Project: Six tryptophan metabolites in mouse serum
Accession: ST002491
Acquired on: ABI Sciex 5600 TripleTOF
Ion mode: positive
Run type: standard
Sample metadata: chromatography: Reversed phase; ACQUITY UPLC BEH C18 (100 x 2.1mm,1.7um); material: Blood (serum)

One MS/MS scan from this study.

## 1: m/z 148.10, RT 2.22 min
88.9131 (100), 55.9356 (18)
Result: Likely inorganic or metal-containing ion. A better scan would help confirm this. Confidence 0.78.
